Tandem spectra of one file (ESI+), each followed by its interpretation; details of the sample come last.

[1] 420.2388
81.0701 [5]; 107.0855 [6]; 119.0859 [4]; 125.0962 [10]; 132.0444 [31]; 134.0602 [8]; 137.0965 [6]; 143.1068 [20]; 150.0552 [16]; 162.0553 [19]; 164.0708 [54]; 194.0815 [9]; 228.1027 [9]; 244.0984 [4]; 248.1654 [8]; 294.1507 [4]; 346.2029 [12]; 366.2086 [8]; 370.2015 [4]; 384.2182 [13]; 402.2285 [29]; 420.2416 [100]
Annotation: Precursor loses H2O to 402.2285, 2 H2O to 384.2182. Fragments with one fitting formula: 143.1068 C8H15O2+, 137.0965 C9H13O+, 125.0962 C8H13O+, 119.0859 C9H11+, 107.0855 C8H11+, 81.0701 C6H9+. Ranked ion formulas (unconfirmed): C18H39NNaO6S+, score 0.11. Observed at 3.6 min.

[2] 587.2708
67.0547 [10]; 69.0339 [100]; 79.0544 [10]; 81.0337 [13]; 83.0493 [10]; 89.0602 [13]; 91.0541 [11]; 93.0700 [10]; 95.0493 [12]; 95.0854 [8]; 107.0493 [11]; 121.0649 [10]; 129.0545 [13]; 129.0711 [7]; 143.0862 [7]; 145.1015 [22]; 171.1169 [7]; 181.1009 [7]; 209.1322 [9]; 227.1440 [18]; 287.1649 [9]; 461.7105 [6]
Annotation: C28H43O13+; most likely C28H42O13 as [M+H]+. No structure assigned. Observed at 3.8 min.
Fragment ions: m/z 287.1649 C18H23O3+ | m/z 227.1440 C16H19O+ | m/z 209.1322 C16H17+ | m/z 181.1009 C14H13+ | m/z 171.1169 C13H15+ | m/z 145.1015 C11H13+ | m/z 143.0862 C11H11+ | m/z 129.0545 C6H9O3+ | m/z 121.0649 C8H9O+ | m/z 107.0493 C7H7O+ | m/z 95.0854 C7H11+ | m/z 95.0493 C6H7O+ | m/z 93.0700 C7H9+ | m/z 91.0541 C7H7+ | m/z 89.0602 C4H9O2+ | m/z 83.0493 C5H7O+ | m/z 81.0337 C5H5O+ | m/z 79.0544 C6H7+ | m/z 69.0339 C4H5O+ | m/z 67.0547 C5H7+

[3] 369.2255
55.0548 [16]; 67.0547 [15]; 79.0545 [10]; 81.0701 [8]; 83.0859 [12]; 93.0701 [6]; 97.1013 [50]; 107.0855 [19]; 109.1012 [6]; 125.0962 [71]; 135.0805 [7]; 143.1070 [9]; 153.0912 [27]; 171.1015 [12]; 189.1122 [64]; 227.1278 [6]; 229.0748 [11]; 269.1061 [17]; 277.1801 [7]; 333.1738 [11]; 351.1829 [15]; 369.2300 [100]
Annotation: Fragments with one fitting formula: 171.1015 C9H15O3+, 153.0912 C9H13O2+, 143.1070 C8H15O2+, 135.0805 C9H11O+, 125.0962 C8H13O+, 109.1012 C8H13+, 107.0855 C8H11+, 97.1013 C7H13+, 93.0701 C7H9+, 83.0859 C6H11+, 81.0701 C6H9+, 79.0545 C6H7+, 67.0547 C5H7+. Observed at 3.8 min.

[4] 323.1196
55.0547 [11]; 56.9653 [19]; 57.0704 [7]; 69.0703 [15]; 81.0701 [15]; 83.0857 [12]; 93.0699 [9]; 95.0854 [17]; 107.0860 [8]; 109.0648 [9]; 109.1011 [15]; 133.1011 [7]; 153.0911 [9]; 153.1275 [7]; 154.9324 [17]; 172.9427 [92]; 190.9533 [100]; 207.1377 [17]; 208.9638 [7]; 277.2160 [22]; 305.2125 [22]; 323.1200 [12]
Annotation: Fragments with one fitting formula: 153.0911 C9H13O2+, 133.1011 C10H13+, 109.1011 C8H13+, 109.0648 C7H9O+, 107.0860 C8H11+, 95.0854 C7H11+, 93.0699 C7H9+, 83.0857 C6H11+, 81.0701 C6H9+, 69.0703 C5H9+, 57.0704 C4H9+, 55.0547 C4H7+. Observed at 4.7 min.

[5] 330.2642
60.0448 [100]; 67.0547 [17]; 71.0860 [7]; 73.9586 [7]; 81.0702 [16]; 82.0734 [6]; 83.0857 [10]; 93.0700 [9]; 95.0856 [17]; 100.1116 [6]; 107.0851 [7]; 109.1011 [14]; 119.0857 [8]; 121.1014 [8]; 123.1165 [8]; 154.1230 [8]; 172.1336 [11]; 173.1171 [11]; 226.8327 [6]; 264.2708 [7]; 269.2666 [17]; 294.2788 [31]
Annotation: C18H36NO4+; most likely C18H35NO4 as [M+H]+. No structure assigned. Observed at 4.8 min.
Fragment ions: m/z 173.1171 C9H17O3+ | m/z 172.1336 C9H18NO2+ | m/z 154.1230 C9H16NO+ | m/z 123.1165 C9H15+ | m/z 121.1014 C9H13+ | m/z 119.0857 C9H11+ | m/z 109.1011 C8H13+ | m/z 107.0851 C8H11+ | m/z 100.1116 C6H14N+ | m/z 95.0856 C7H11+ | m/z 93.0700 C7H9+ | m/z 83.0857 C6H11+ | m/z 81.0702 C6H9+ | m/z 71.0860 C5H11+ | m/z 67.0547 C5H7+ | m/z 60.0448 C2H6NO+

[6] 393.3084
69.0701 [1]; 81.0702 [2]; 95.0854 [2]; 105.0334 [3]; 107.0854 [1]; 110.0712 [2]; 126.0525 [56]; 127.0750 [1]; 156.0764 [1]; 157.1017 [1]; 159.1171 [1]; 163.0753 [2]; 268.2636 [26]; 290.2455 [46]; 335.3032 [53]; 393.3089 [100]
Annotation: [M+Na]+ of C21H42N2O3; probably Myristamidopropyl betaine, CCCCCCCCCCCCCC(=O)NCCC[N+](C)(C)CC(=O)[O-] or a near isomer. Class: Carboxylic acids and derivatives. Observed at 4.8 min.
Fragment ions: m/z 393.3089 C21H42N2NaO3+ (precursor) | m/z 335.3032 C19H40N2NaO+ | m/z 290.2455 C17H33NNaO+ | m/z 268.2636 C17H34NO+ | m/z 126.0525 C4H9NNaO2+ | m/z 105.0334 C7H5O+
Ranked candidates for C21H42N2O3 [M+Na]+: Myristamidopropyl betaine, CCCCCCCCCCCCCC(=O)NCCC[N+](C)(C)CC(=O)[O-]: 0.73 | none of these: 0.27

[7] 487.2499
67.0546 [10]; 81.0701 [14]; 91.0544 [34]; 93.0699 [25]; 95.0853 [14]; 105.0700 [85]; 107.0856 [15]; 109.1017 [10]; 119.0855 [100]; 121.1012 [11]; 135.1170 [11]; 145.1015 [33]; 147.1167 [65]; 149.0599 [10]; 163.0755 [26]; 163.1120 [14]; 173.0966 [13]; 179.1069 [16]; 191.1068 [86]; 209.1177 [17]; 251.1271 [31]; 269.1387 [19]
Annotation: Fragments with one fitting formula: 163.1120 C11H15O+, 147.1167 C11H15+, 145.1015 C11H13+, 135.1170 C10H15+, 121.1012 C9H13+, 119.0855 C9H11+, 109.1017 C8H13+, 107.0856 C8H11+, 105.0700 C8H9+, 95.0853 C7H11+, 93.0699 C7H9+, 91.0544 C7H7+, 81.0701 C6H9+, 67.0546 C5H7+. Possible markers: 91.0544 (benzyl or tropylium). Observed at 4.8 min.

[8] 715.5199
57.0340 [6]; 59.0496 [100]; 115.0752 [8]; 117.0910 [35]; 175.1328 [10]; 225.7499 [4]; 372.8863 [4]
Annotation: [M+H]+ of C36H74O13, probably PPG (12), CC(O)COC(C)COC(C)COC(C)COC(C)COC(C)COC(C)COC(C)COC(C)COC(C)COC(C)COC(C)CO. Class: Organooxygen compounds. Observed at 5.0 min.
Fragment ions: m/z 175.1328 C9H19O3+ | m/z 117.0910 C6H13O2+ | m/z 115.0752 C6H11O2+ | m/z 59.0496 C3H7O+ | m/z 57.0340 C3H5O+
Ranked candidates for C36H74O13 [M+H]+: PPG (12), CC(O)COC(C)COC(C)COC(C)COC(C)COC(C)COC(C)COC(C)COC(C)COC(C)COC(C)COC(C)CO: 0.82 | none of these: 0.18

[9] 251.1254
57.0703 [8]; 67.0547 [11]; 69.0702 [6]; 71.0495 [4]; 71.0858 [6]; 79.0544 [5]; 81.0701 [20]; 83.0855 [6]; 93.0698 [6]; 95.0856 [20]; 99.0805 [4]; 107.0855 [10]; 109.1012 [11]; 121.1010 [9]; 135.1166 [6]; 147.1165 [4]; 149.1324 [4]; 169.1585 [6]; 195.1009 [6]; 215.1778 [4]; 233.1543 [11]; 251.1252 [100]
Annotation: C12H20NaO4+; most likely C12H20O4 as [M+Na]+. No structure assigned. Observed at 5.0 min.
Fragment ions: m/z 251.1252 C12H20NaO4+ (precursor) | m/z 195.1009 C11H15O3+ | m/z 149.1324 C11H17+ | m/z 147.1165 C11H15+ | m/z 135.1166 C10H15+ | m/z 121.1010 C9H13+ | m/z 109.1012 C8H13+ | m/z 107.0855 C8H11+ | m/z 99.0805 C6H11O+ | m/z 95.0856 C7H11+ | m/z 93.0698 C7H9+ | m/z 83.0855 C6H11+ | m/z 81.0701 C6H9+ | m/z 79.0544 C6H7+ | m/z 71.0858 C5H11+ | m/z 71.0495 C4H7O+ | m/z 69.0702 C5H9+ | m/z 67.0547 C5H7+ | m/z 57.0703 C4H9+

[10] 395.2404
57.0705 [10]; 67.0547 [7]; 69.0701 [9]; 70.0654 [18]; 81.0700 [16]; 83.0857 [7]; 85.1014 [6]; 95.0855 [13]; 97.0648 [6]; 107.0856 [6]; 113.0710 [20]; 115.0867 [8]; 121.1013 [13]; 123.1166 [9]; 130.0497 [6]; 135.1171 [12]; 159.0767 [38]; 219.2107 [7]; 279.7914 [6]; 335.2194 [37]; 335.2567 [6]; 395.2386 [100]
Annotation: Precursor loses C2H4O2 to 335.2194. Fragments with one fitting formula: 159.0767 C6H11N2O3+, 135.1171 C10H15+, 130.0497 C5H8NO3+, 123.1166 C9H15+, 121.1013 C9H13+, 115.0867 C5H11N2O+, 113.0710 C5H9N2O+, 107.0856 C8H11+, 97.0648 C6H9O+, 95.0855 C7H11+, 85.1014 C6H13+, 83.0857 C6H11+, 81.0700 C6H9+, 70.0654 C4H8N+, 69.0701 C5H9+, 67.0547 C5H7+. Possible markers: 70.0654 (proline immonium). Ranked ion formulas (unconfirmed): C18H31N6O4+, score 0.28. Observed at 5.3 min.

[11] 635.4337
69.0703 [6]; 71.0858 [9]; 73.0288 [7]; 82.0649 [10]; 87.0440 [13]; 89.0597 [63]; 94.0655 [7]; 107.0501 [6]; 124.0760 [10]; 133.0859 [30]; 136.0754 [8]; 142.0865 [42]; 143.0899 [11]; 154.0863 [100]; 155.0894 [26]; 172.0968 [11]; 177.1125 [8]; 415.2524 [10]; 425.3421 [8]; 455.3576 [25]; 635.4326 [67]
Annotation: The ion is C31H64NaO11+. This ion alone may not settle the call. Observed at 5.3 min.

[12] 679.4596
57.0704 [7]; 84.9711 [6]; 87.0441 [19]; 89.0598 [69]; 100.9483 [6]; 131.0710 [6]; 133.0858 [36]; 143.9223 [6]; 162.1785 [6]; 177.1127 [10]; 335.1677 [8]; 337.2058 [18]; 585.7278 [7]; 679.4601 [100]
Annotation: Tentatively CCCCCCCCCCCOCCOCCOCCOCCOCCOCCOCCOCCOCCOCCOCCO or a related isomer (C33H68O12, [M+Na]+). Class: Organooxygen compounds. This ion alone may not settle the call. Observed at 5.4 min.
Fragment ions: m/z 679.4601 C33H68NaO12+ (precursor) | m/z 335.1677 C13H28NaO8+ | m/z 177.1127 C8H17O4+ | m/z 133.0858 C6H13O3+ | m/z 131.0710 C6H11O3+ | m/z 89.0598 C4H9O2+ | m/z 87.0441 C4H7O2+ | m/z 57.0704 C4H9+

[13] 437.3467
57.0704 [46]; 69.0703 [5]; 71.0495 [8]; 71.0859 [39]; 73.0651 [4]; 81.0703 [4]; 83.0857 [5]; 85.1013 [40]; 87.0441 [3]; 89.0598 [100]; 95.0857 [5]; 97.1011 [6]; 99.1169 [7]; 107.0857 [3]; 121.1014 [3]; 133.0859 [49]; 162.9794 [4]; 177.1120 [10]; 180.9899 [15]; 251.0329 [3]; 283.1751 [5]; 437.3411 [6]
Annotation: Tentatively CCCCCCCCCCCOCCOCCOCCOCCOCCOCCO or a related isomer (C23H48O7, [M+H]+). Class: Organooxygen compounds. Observed at 5.4 min.
Fragment ions: m/z 283.1751 C12H27O7+ | m/z 177.1120 C8H17O4+ | m/z 133.0859 C6H13O3+ | m/z 99.1169 C7H15+ | m/z 97.1011 C7H13+ | m/z 95.0857 C7H11+ | m/z 89.0598 C4H9O2+ | m/z 85.1013 C6H13+ | m/z 83.0857 C6H11+ | m/z 81.0703 C6H9+ | m/z 73.0651 C4H9O+ | m/z 71.0859 C5H11+ | m/z 71.0495 C4H7O+ | m/z 69.0703 C5H9+ | m/z 57.0704 C4H9+
Ranked candidates for C23H48O7 [M+H]+: CCCCCCCCCCCOCCOCCOCCOCCOCCOCCO: 0.59 | none of these: 0.41

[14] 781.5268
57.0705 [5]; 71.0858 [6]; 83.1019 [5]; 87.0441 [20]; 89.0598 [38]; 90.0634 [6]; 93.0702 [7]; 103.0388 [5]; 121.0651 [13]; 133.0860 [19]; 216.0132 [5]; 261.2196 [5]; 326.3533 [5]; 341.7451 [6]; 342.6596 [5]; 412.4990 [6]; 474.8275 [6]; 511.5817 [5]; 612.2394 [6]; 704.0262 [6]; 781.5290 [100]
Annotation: C38H78NaO14+; most likely C38H78O14 as [M+Na]+. No structure assigned. This ion alone may not settle the call. Observed at 5.6 min.
Fragment ions: m/z 781.5290 C38H78NaO14+ (precursor) | m/z 133.0860 C6H13O3+ | m/z 121.0651 C8H9O+ | m/z 103.0388 C4H7O3+ | m/z 93.0702 C7H9+ | m/z 89.0598 C4H9O2+ | m/z 87.0441 C4H7O2+ | m/z 71.0858 C5H11+ | m/z 57.0705 C4H9+

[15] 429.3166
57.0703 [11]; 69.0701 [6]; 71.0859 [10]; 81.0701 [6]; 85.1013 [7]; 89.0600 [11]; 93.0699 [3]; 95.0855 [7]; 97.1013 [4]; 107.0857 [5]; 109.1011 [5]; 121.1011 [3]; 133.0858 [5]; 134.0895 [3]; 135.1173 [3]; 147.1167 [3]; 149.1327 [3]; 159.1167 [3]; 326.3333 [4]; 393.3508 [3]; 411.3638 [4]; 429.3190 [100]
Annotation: Fragments with one fitting formula: 159.1167 C12H15+, 149.1327 C11H17+, 147.1167 C11H15+, 135.1173 C10H15+, 133.0858 C6H13O3+, 121.1011 C9H13+, 109.1011 C8H13+, 107.0857 C8H11+, 97.1013 C7H13+, 95.0855 C7H11+, 93.0699 C7H9+, 89.0600 C4H9O2+, 85.1013 C6H13+, 81.0701 C6H9+, 71.0859 C5H11+, 69.0701 C5H9+, 57.0703 C4H9+. Possible markers: 133.0858 (polyethylene glycol unit), 89.0600 (polyethylene glycol unit). Observed at 5.9 min.

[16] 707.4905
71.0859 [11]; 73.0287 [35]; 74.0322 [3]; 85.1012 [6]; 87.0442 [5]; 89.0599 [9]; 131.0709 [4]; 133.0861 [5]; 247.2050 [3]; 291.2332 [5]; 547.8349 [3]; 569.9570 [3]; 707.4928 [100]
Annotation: C35H72NaO12+; most likely C35H72O12 as [M+Na]+. No structure assigned. Class: Organooxygen compounds. This ion alone may not settle the call. Observed at 6.0 min.
Fragment ions: m/z 707.4928 C35H72NaO12+ (precursor) | m/z 247.2050 C17H27O+ | m/z 133.0861 C6H13O3+ | m/z 131.0709 C6H11O3+ | m/z 89.0599 C4H9O2+ | m/z 87.0442 C4H7O2+ | m/z 85.1012 C6H13+ | m/z 73.0287 C3H5O2+ | m/z 71.0859 C5H11+

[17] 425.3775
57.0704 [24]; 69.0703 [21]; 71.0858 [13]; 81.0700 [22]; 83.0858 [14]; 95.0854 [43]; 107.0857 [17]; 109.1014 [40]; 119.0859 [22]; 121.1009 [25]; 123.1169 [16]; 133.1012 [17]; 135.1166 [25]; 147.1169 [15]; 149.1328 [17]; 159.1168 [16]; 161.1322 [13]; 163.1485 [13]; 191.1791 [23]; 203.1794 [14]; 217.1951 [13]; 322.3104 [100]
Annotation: The ion is C30H49O+. Observed at 6.2 min.
Fragment ions: m/z 217.1951 C16H25+ | m/z 203.1794 C15H23+ | m/z 191.1791 C14H23+ | m/z 163.1485 C12H19+ | m/z 161.1322 C12H17+ | m/z 159.1168 C12H15+ | m/z 149.1328 C11H17+ | m/z 147.1169 C11H15+ | m/z 135.1166 C10H15+ | m/z 133.1012 C10H13+ | m/z 123.1169 C9H15+ | m/z 121.1009 C9H13+ | m/z 119.0859 C9H11+ | m/z 109.1014 C8H13+ | m/z 107.0857 C8H11+ | m/z 95.0854 C7H11+ | m/z 83.0858 C6H11+ | m/z 81.0700 C6H9+ | m/z 71.0858 C5H11+ | m/z 69.0703 C5H9+ | m/z 57.0704 C4H9+
Ranked candidates for C30H48O [M+H]+: Lupenone, C=C(C)C1CCC2(C)CCC3(C)C(CCC4C5(C)CCC(=O)C(C)(C)C5CCC43C)C12: 0.15 | none of these: 0.85

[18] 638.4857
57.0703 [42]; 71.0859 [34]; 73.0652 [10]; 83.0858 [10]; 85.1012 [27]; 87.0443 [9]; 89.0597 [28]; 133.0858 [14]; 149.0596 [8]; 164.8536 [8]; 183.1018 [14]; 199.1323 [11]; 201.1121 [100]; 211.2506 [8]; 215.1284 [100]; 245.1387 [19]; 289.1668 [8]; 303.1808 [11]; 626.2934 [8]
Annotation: Best ion formula, uncertain: C33H68NO10+. Observed at 6.3 min.
Fragment ions: m/z 303.1808 C15H27O6+ | m/z 245.1387 C12H21O5+ | m/z 215.1284 C11H19O4+ | m/z 201.1121 C10H17O4+ | m/z 199.1323 C11H19O3+ | m/z 183.1018 C10H15O3+ | m/z 149.0596 C9H9O2+ | m/z 133.0858 C6H13O3+ | m/z 89.0597 C4H9O2+ | m/z 87.0443 C4H7O2+ | m/z 85.1012 C6H13+ | m/z 83.0858 C6H11+ | m/z 73.0652 C4H9O+ | m/z 71.0859 C5H11+ | m/z 57.0703 C4H9+

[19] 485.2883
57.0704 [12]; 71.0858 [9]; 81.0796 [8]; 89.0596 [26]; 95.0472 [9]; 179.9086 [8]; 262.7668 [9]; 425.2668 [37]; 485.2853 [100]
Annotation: Best ion formula, uncertain: C27H42NaO6+. A better scan would help confirm this. Observed at 6.5 min.
Fragment ions: m/z 485.2853 C27H42NaO6+ (precursor) | m/z 425.2668 C25H38NaO4+ | m/z 95.0472 C4H8NaO+ | m/z 71.0858 C5H11+ | m/z 57.0704 C4H9+
Ranked candidates for C27H42O6 [M+Na]+: COC(=O)CCC(C)C1CCC2C3C(OC(C)=O)CC4CC(O)CCC4(C)C3CC(=O)C12C: 0.40 | none of these: 0.60

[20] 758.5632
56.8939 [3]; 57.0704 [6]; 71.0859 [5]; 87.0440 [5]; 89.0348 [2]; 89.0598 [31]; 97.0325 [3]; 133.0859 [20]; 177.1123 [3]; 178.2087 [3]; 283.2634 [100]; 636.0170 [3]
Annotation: Tentatively CCCCCCCCCCCCCCCC(=O)OCCOCCOCCOCCOCCOCCOCCOCCOCCOCCOCCO or a related isomer (C38H76O13, [M+NH4]+). Observed at 6.6 min.
Fragment ions: m/z 283.2634 C18H35O2+ | m/z 133.0859 C6H13O3+ | m/z 89.0598 C4H9O2+ | m/z 87.0440 C4H7O2+ | m/z 71.0859 C5H11+ | m/z 57.0704 C4H9+
Ranked candidates for C38H76O13 [M+NH4]+: CCCCCCCCCCCCCCCC(=O)OCCOCCOCCOCCOCCOCCOCCOCCOCCOCCOCCO: 0.67 | none of these: 0.33

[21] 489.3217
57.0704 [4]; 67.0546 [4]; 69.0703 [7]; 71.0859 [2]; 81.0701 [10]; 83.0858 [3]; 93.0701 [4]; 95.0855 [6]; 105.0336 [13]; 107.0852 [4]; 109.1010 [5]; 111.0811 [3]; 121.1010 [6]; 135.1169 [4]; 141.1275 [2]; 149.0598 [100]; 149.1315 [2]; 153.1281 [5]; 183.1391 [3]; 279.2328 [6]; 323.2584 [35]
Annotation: Best ion formula, uncertain: C29H45O6+. Observed at 6.7 min.
Fragment ions: m/z 323.2584 C20H35O3+ | m/z 279.2328 C18H31O2+ | m/z 153.1281 C10H17O+ | m/z 149.0598 C9H9O2+ | m/z 135.1169 C10H15+ | m/z 121.1010 C9H13+ | m/z 109.1010 C8H13+ | m/z 105.0336 C7H5O+ | m/z 95.0855 C7H11+ | m/z 93.0701 C7H9+ | m/z 81.0701 C6H9+ | m/z 69.0703 C5H9+ | m/z 67.0546 C5H7+
Ranked candidates for C29H44O6 [M+H]+: CCCCCCCCC(=O)C=CCCCCCCC(=O)OCCOCCOC(=O)c1ccccc1 (in silico): 0.16 | none of these: 0.84

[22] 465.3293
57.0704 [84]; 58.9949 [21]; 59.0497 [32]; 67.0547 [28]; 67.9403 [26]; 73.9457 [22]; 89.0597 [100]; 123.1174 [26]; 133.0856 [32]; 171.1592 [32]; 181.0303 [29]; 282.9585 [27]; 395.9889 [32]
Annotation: Fragments with one fitting formula: 133.0856 C6H13O3+, 89.0597 C4H9O2+, 67.0547 C5H7+. Possible markers: 133.0856 (polyethylene glycol unit), 89.0597 (polyethylene glycol unit). Observed at 7.0 min.

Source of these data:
Species: Homo sapiens
Instrument: Q Exactive
Method: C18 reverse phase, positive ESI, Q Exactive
Clinical group: Staphylococcus aureus device infection
Material: skin swab
Treatment: bacteriophage therapy with antibiotics
Extract: ethanol-water (1:1)
Time: day 1
Data set: Bacteriophage
MassIVE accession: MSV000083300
